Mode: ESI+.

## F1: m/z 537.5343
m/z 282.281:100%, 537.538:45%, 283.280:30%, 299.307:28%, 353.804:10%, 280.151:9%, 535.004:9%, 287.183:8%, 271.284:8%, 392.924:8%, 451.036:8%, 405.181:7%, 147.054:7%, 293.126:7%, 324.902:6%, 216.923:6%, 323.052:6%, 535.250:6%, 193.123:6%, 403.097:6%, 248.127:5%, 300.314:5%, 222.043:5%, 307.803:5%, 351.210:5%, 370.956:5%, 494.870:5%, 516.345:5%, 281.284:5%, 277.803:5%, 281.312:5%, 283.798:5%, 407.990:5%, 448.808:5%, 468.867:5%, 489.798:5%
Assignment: Best ion formula, uncertain: C34H69N2O2+. It comes off at 10.3 min.

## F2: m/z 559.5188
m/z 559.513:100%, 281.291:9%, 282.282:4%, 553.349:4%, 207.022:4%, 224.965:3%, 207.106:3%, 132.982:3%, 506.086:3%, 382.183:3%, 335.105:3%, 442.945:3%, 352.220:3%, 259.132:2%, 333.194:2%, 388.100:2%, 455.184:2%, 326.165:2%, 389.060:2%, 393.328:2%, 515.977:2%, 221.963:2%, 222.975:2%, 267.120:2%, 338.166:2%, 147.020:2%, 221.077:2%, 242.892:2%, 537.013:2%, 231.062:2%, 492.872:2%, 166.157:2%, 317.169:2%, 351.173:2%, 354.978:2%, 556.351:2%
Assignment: Best ion formula, uncertain: C34H68N2NaO2+. Another ion of the same compound would help confirm this. It comes off at 10.3 min.

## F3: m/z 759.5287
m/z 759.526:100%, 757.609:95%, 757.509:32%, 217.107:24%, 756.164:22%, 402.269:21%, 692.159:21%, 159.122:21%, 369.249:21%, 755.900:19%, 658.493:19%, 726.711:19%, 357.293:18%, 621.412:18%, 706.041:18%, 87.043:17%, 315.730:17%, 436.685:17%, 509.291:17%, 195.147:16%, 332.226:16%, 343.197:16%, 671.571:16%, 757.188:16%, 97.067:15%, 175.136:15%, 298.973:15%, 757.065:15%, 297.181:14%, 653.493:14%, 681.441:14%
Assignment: Best ion formula, uncertain: C40H76N2O9P+. It comes off at 10.3 min.

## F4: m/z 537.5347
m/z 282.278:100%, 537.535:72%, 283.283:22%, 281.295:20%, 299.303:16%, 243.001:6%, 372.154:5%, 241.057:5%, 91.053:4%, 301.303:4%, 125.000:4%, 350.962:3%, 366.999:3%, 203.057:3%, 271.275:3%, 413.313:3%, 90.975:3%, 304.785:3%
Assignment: [M+H]+ of C34H68N2O2; a weak lead is N-[2-(hexadecanoylamino)ethyl]hexadecanamide, CCCCCCCCCCCCCCCC(=O)NCCNC(=O)CCCCCCCCCCCCCCC or something close to it. Likely class: Fatty Acyls. It comes off at 10.3 min.
Possible structures for C34H68N2O2 [M+H]+ (probability): 68% N-[2-(hexadecanoylamino)ethyl]hexadecanamide, CCCCCCCCCCCCCCCC(=O)NCCNC(=O)CCCCCCCCCCCCCCC; 32% none of these
